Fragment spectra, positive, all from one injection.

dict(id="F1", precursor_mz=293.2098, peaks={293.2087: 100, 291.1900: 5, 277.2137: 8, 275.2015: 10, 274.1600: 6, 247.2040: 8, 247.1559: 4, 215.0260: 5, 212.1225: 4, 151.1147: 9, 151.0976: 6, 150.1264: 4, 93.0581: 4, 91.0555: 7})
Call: Best ion formula, uncertain: C18H29O3+. Eluted at 5.6 min.

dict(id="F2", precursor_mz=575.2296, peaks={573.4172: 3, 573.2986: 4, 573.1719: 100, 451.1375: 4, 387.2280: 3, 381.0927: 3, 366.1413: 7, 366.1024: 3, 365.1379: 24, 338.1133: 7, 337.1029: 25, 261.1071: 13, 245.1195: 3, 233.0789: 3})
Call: Best ion formula, uncertain: C31H36NaO9+. A better scan would help confirm this. Eluted at 6.0 min.

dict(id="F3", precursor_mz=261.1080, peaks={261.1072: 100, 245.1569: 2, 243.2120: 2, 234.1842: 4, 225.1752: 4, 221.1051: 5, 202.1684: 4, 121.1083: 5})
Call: Best ion formula, uncertain: C13H18NaO4+. This ion alone may not settle the call. Eluted at 5.7 min.

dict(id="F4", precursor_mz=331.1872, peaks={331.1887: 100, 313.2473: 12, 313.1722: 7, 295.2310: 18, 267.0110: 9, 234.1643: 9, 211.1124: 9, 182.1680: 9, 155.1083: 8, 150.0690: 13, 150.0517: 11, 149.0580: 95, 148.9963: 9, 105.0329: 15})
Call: Tentatively 2-(2-heptoxyethoxy)ethyl benzoate, CCCCCCCOCCOCCOC(=O)c1ccccc1 (C18H28O4, [M+Na]+). A better scan would help confirm this. Estimated probability 0.53. Eluted at 5.8 min.
Ranked candidates for C18H28O4 [M+Na]+: 2-(2-heptoxyethoxy)ethyl benzoate, CCCCCCCOCCOCCOC(=O)c1ccccc1 (0.53); not listed (0.47)
Fragment ions: 331.1887 C18H28NaO4+ (precursor); 211.1124 C15H15O+; 155.1083 C9H15O2+

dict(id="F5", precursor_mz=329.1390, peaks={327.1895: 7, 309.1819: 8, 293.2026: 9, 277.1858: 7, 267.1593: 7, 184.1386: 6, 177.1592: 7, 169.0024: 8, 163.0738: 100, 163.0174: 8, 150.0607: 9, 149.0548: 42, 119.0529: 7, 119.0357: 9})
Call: Best ion formula, uncertain: C19H21O5+. A better scan would help confirm this. Estimated probability 0.81. Eluted at 5.7 min.
Fragment ions: 163.0738 C10H11O2+; 119.0357 C4H7O4+

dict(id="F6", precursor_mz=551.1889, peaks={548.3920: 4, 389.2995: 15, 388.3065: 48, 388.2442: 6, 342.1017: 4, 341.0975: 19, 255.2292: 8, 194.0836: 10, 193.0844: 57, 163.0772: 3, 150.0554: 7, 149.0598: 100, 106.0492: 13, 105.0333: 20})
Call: Likely formula C30H30O10 ([M+H]+, ion C30H31O10+). Class: Benzene and substituted derivatives. A better scan would help confirm this. Estimated probability 0.90. Eluted at 6.0 min.
Ranked candidates for C30H30O10 [M+H]+: O=C(OCCOCCOC(=O)c1ccccc1C(=O)OCCOCCOC(=O)c1ccccc1)c1ccccc1 (in silico) (0.18); not listed (0.82)
Fragment ions: 193.0844 C11H13O3+; 149.0598 C9H9O2+; 105.0333 C7H5O+

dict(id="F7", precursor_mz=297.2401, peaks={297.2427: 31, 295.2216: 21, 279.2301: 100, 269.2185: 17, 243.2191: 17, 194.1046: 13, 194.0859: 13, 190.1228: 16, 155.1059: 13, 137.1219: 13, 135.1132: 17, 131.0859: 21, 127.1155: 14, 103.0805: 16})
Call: Best ion formula, uncertain: C18H33O3+. Some main peaks are unassigned, so the spectrum may be mixed. Eluted at 5.6 min.

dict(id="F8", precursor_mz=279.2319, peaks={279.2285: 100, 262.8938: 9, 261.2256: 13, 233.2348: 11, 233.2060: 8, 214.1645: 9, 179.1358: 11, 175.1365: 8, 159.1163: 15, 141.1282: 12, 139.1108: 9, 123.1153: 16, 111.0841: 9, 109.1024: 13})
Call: Small ions: 109.1024 C8H13+. Tentative formulas, best first: C18H31O2+ (36% of fragment height). Eluted at 5.6 min.

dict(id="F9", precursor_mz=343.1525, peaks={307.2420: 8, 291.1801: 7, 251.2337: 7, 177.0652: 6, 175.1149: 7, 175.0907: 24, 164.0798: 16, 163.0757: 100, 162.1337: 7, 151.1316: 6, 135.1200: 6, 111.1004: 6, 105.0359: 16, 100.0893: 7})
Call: Tentatively Di(propylene glycol) dibenzoate, CC(COCC(C)OC(=O)c1ccccc1)OC(=O)c1ccccc1 (C20H22O5, [M+H]+). Estimated probability 0.54. Eluted at 5.6 min.
Ranked candidates for C20H22O5 [M+H]+: Di(propylene glycol) dibenzoate, CC(COCC(C)OC(=O)c1ccccc1)OC(=O)c1ccccc1 (0.54); not listed (0.46)
Fragment ions: 163.0757 C10H11O2+

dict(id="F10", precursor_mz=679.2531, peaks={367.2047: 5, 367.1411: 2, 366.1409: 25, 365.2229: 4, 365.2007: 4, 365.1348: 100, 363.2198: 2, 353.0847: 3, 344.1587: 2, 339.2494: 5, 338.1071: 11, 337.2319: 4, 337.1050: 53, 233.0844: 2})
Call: Best ion formula, uncertain: C38H40NaO10+. This ion alone may not settle the call. Estimated probability 0.62. Eluted at 5.5 min.

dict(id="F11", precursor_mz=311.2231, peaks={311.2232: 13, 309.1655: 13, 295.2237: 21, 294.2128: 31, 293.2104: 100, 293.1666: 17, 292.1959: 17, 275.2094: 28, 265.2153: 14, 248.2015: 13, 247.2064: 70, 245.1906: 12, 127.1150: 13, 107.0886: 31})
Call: Best ion formula, uncertain: C18H31O4+. Eluted at 5.8 min.

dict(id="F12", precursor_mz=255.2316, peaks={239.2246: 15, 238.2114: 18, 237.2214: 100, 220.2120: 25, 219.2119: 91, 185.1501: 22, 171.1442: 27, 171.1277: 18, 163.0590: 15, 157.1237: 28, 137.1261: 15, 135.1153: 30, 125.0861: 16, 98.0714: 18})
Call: Best ion formula, uncertain: C16H31O2+. Some main peaks are unassigned, so the spectrum may be mixed. Eluted at 5.7 min.

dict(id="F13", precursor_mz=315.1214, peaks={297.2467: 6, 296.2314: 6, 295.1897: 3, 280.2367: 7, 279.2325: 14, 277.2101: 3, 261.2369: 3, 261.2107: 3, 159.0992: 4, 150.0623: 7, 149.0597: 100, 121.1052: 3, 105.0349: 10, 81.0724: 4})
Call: [M+H]+ of C18H18O5; a weak lead is Diethylene glycol dibenzoate, O=C(OCCOCCOC(=O)c1ccccc1)c1ccccc1 or something close to it. Estimated probability 0.57. Eluted at 5.6 min.
Ranked candidates for C18H18O5 [M+H]+: Diethylene glycol dibenzoate, O=C(OCCOCCOC(=O)c1ccccc1)c1ccccc1 (0.43); not listed (0.57)
Fragment ions: 149.0597 C9H9O2+; 105.0349 C7H5O+

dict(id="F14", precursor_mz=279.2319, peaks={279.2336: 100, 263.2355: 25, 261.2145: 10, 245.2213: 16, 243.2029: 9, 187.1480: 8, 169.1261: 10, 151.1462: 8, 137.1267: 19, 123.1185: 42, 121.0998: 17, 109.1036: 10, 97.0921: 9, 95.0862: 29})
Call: Composition C18H31O2+; not identified further. Eluted at 6.0 min.

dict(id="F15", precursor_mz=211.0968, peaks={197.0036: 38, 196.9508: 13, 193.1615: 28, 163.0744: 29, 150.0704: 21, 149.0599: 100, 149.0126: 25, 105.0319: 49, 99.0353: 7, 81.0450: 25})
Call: Tentatively 2-(2-Hydroxyethoxy)ethyl benzoate, O=C(OCCOCCO)c1ccccc1 (C11H14O4, [M+H]+). Estimated probability 0.58. Eluted at 5.9 min.
Ranked candidates for C11H14O4 [M+H]+: 2-(2-Hydroxyethoxy)ethyl benzoate, O=C(OCCOCCO)c1ccccc1 (0.58); not listed (0.42)
Fragment ions: 163.0744 C10H11O2+ (loss of CH4O2); 149.0599 C9H9O2+ (loss of C2H6O2); 105.0319 C7H5O+

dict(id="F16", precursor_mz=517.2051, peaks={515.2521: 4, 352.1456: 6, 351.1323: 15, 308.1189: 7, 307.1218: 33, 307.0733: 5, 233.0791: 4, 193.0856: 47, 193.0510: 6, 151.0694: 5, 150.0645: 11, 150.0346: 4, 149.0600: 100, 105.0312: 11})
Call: Best ion formula, uncertain: C27H33O10+. A better scan would help confirm this. Estimated probability 0.84. Eluted at 5.8 min.
Ranked candidates for C27H32O10 [M+H]+: O=C(CCCC(=O)OCCOCCOC(=O)c1ccccc1)OCCOCCOC(=O)c1ccccc1 (in silico) (0.11); not listed (0.89)
Fragment ions: 351.1323 C14H23O10+; 193.0856 C11H13O3+; 193.0510 C10H9O4+; 149.0600 C9H9O2+

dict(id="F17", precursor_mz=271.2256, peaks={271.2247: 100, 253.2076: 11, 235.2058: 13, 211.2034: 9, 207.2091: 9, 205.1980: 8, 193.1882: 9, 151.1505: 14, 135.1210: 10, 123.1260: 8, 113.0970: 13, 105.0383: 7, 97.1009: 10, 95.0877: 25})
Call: Best ion formula, uncertain: C16H31O3+. A better scan would help confirm this. Eluted at 5.9 min.

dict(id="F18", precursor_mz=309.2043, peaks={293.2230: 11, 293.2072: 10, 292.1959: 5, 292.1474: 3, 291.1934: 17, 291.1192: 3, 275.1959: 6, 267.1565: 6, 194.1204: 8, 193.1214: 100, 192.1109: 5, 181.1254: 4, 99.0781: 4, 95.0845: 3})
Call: A weak lead: FA 18:4;O2, C18H28O4, [M+H]+. A better scan would help confirm this. Estimated probability 0.59. Eluted at 5.7 min.
Fragment ions: 291.1934 C18H27O3+ (loss of H2O); 267.1565 C15H23O4+ (loss of C3H6); 193.1214 C12H17O2+

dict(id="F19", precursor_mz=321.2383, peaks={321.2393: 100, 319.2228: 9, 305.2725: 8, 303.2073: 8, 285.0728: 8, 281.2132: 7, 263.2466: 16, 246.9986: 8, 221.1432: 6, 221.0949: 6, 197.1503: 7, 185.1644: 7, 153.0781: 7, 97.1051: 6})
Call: Best ion formula, uncertain: C20H33O3+. A better scan would help confirm this. Eluted at 6.0 min.

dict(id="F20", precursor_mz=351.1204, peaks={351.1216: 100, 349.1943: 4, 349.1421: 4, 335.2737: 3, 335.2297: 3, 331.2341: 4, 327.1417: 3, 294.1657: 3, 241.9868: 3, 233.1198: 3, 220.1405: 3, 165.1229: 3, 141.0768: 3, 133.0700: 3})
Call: Best ion formula, uncertain: C19H20NaO5+. This ion alone may not settle the call. Eluted at 5.7 min.

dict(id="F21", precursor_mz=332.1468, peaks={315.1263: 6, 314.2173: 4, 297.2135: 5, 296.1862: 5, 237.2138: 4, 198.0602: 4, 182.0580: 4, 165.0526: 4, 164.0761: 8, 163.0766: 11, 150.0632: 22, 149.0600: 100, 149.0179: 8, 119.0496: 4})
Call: Best ion formula, uncertain: C18H22NO5+. Estimated probability 0.54. Eluted at 5.7 min.
Fragment ions: 315.1263 C18H19O5+ (loss of NH3); 163.0766 C10H11O2+; 149.0600 C9H9O2+

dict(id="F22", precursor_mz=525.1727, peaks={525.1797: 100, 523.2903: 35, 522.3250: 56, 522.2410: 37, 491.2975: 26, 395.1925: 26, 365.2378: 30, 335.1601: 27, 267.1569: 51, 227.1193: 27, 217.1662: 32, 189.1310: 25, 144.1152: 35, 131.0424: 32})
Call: Composition C26H30NaO10+; not identified further. This ion alone may not settle the call. Some main peaks are unassigned, so the spectrum may be mixed. Eluted at 5.6 min.

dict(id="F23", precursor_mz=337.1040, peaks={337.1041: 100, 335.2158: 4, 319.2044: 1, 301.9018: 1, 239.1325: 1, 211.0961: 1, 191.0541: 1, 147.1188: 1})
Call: Composition C18H18NaO5+; not identified further. This ion alone may not settle the call. Eluted at 5.6 min.

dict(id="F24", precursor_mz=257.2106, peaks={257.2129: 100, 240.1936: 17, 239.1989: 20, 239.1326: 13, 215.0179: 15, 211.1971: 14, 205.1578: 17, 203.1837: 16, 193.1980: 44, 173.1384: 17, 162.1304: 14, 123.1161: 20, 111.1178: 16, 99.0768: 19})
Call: Best ion formula, uncertain: C15H29O3+. A better scan would help confirm this. Eluted at 5.6 min.

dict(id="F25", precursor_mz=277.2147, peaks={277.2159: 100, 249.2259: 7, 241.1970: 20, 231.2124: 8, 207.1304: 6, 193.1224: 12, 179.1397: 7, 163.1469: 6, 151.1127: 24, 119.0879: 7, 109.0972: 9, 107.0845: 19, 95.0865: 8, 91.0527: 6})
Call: Best ion formula, uncertain: C18H29O2+. Eluted at 6.1 min.

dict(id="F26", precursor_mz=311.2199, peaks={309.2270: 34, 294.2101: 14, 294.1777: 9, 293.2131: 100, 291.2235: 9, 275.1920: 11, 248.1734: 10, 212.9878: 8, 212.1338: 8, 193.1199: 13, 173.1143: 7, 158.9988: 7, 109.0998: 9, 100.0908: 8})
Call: Best ion formula, uncertain: C18H31O4+. Estimated probability 0.54. Eluted at 5.6 min.
Fragment ions: 293.2131 C18H29O3+ (loss of H2O); 109.0998 C8H13+

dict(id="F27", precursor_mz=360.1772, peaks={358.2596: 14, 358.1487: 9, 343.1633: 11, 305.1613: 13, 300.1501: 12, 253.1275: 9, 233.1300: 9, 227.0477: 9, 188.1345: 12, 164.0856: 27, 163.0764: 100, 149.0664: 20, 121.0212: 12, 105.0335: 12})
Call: [M+NH4]+ of C20H22O5; probably Di(propylene glycol) dibenzoate, CC(COCC(C)OC(=O)c1ccccc1)OC(=O)c1ccccc1 or a near isomer. Class: Benzene and substituted derivatives. A better scan would help confirm this. Estimated probability 0.79. Eluted at 5.7 min.
Ranked candidates for C20H22O5 [M+NH4]+: Di(propylene glycol) dibenzoate, CC(COCC(C)OC(=O)c1ccccc1)OC(=O)c1ccccc1 (0.46); 2-(2-benzoyloxypropoxy)propyl benzoate, CC(COC(=O)c1ccccc1)OCC(C)OC(=O)c1ccccc1 (0.19); 2-(1-benzoyloxypropan-2-yloxy)propyl benzoate, CC(COC(=O)c1ccccc1)OC(C)COC(=O)c1ccccc1 (0.09); 3-(3-benzoyloxypropoxy)propyl benzoate, O=C(OCCCOCCCOC(=O)c1ccccc1)c1ccccc1 (0.08); not listed (0.18)
Fragment ions: 233.1300 C18H17+; 163.0764 C10H11O2+; 105.0335 C7H5O+

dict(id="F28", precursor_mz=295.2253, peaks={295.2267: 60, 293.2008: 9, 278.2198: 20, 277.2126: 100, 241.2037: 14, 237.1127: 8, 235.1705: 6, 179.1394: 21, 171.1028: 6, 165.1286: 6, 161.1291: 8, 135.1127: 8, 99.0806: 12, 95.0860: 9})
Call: Composition C18H31O3+; not identified further. Eluted at 6.0 min.

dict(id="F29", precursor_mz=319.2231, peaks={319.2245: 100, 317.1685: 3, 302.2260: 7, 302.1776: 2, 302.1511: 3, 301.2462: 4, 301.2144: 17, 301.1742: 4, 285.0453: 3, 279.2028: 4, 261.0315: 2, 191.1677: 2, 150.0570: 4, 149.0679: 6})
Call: Best ion formula, uncertain: C20H31O3+. A better scan would help confirm this. Eluted at 5.9 min.

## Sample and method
Organism: Homo sapiens
MS platform: maXis
Study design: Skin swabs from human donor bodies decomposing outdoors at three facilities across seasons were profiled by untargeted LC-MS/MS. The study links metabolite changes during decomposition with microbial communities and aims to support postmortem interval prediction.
Run details: treatment: decomposition of donor body outdoors; extract: 80% methanol; clinical group: deceased; material: skin swab; method: reverse phase C18, positive ESI, maXis II
Dataset: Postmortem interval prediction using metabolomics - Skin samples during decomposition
